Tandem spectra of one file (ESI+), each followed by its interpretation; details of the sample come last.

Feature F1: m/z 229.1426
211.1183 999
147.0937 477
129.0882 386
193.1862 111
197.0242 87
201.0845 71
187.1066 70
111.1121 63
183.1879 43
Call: Best ion formula, uncertain: C12H21O4+. A better scan would help confirm this. Much of the strong signal is not assigned to this ion. Retention 10.8 min.

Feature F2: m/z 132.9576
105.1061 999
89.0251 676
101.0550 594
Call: Reads as inorganic or metal-containing ion. A better scan would help confirm this. Retention 10.8 min.

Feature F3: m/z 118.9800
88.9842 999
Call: Reads as inorganic or metal-containing ion. Retention 10.8 min.

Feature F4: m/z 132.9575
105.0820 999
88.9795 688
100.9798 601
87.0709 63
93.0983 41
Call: Reads as inorganic or metal-containing ion. A better scan would help confirm this. Retention 10.8 min.

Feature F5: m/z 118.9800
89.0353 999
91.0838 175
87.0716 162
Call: Reads as inorganic or metal-containing ion. A better scan would help confirm this. Retention 10.9 min.

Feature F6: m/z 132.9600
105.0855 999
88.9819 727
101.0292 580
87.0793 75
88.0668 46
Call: Reads as inorganic or metal-containing ion. A better scan would help confirm this. Retention 10.9 min.

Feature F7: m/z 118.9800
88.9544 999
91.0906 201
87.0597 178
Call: Reads as inorganic or metal-containing ion. A better scan would help confirm this. Retention 10.9 min.

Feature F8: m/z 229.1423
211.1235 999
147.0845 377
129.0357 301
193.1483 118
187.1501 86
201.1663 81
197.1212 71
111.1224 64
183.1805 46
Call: Best ion formula, uncertain: C12H21O4+. A better scan would help confirm this. Much of the strong signal is not assigned to this ion. Retention 10.9 min.

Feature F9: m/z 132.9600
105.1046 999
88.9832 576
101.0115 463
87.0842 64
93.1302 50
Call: Reads as inorganic or metal-containing ion. A better scan would help confirm this. Retention 10.9 min.

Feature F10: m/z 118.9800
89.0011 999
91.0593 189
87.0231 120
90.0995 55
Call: Reads as inorganic or metal-containing ion. A better scan would help confirm this. Retention 10.9 min.

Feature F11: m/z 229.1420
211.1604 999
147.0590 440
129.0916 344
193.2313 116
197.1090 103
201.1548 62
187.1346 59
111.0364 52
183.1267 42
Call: Composition C12H21O4+; not identified further. A better scan would help confirm this. Much of the strong signal is not assigned to this ion. Retention 10.9 min.

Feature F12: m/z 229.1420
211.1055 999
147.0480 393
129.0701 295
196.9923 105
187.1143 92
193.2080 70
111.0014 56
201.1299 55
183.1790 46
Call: Best ion formula, uncertain: C12H21O4+. A better scan would help confirm this. Much of the strong signal is not assigned to this ion. Retention 10.9 min.

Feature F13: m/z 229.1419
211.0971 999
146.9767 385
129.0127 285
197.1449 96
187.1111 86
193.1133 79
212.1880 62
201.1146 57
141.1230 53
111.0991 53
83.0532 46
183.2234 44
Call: Best ion formula, uncertain: C12H21O4+. A better scan would help confirm this. Much of the strong signal is not assigned to this ion. Retention 10.9 min.

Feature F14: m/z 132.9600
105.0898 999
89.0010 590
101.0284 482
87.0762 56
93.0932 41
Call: Reads as inorganic or metal-containing ion. A better scan would help confirm this. Retention 11.0 min.

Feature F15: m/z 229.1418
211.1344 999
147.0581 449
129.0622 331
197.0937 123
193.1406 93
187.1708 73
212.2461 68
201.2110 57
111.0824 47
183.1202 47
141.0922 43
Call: Best ion formula, uncertain: C12H21O4+. A better scan would help confirm this. Retention 11.0 min.
Peak formulas, by exact mass: 141.0922: C8H13O2+ (C4H8O2 lost); 211.1344: C12H19O3+ (H2O lost)

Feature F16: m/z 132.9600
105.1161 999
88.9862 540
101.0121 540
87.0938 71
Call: Reads as inorganic or metal-containing ion. A better scan would help confirm this. Retention 11.0 min.

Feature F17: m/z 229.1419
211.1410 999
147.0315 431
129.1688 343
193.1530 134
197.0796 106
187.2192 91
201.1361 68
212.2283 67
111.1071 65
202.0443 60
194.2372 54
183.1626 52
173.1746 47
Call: Best ion formula, uncertain: C12H21O4+. A better scan would help confirm this. Much of the strong signal is not assigned to this ion. Retention 11.0 min.

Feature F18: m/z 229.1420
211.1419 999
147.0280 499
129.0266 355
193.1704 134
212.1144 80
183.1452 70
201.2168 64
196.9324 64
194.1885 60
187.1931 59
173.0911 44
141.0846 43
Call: Best ion formula, uncertain: C12H21O4+. A better scan would help confirm this. Much of the strong signal is not assigned to this ion. Retention 11.0 min.

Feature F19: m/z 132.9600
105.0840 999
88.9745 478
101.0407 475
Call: Reads as inorganic or metal-containing ion. A better scan would help confirm this. Retention 11.0 min.

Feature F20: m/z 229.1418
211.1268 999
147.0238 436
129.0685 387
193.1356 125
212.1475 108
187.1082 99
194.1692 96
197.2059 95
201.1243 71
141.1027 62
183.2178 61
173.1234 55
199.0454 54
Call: Best ion formula, uncertain: C12H21O4+. A better scan would help confirm this. Much of the strong signal is not assigned to this ion. Retention 11.0 min.

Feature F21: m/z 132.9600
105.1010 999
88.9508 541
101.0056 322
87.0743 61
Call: Reads as inorganic or metal-containing ion. A better scan would help confirm this. Retention 11.0 min.

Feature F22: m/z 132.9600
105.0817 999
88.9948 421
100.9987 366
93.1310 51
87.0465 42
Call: Reads as inorganic or metal-containing ion. A better scan would help confirm this. Retention 11.0 min.

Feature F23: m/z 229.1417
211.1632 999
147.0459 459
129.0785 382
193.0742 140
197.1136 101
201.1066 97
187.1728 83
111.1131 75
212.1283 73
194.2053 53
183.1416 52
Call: Best ion formula, uncertain: C12H21O4+. A better scan would help confirm this. Much of the strong signal is not assigned to this ion. Retention 11.0 min.

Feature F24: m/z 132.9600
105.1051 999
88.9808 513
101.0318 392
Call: Reads as inorganic or metal-containing ion. A better scan would help confirm this. Retention 11.0 min.

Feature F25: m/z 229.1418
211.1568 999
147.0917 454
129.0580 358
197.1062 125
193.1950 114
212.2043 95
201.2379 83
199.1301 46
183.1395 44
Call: Best ion formula, uncertain: C12H21O4+. A better scan would help confirm this. Much of the strong signal is not assigned to this ion. Retention 11.0 min.

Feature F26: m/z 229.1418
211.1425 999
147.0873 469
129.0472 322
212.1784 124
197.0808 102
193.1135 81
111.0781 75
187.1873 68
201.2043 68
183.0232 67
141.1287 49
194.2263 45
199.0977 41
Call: Best ion formula, uncertain: C12H21O4+. A better scan would help confirm this. Much of the strong signal is not assigned to this ion. Retention 11.1 min.

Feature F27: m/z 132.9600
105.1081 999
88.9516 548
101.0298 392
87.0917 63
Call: Reads as inorganic or metal-containing ion. A better scan would help confirm this. Retention 11.1 min.

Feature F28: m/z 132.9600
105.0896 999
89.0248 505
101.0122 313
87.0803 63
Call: Reads as inorganic or metal-containing ion. A better scan would help confirm this. Retention 11.1 min.

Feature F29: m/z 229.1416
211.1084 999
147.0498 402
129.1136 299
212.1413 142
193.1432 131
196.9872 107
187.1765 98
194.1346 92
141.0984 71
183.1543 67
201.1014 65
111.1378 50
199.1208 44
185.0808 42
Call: Best ion formula, uncertain: C12H21O4+. A better scan would help confirm this. Much of the strong signal is not assigned to this ion. Retention 11.1 min.

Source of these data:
Organism: Homo sapiens
Instrument: LTQ Orbitrap Velos (Thermo Scientific)
Material: maternal plasma
Study: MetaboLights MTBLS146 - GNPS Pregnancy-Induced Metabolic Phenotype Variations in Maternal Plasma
Tags: Homo sapiens
Repository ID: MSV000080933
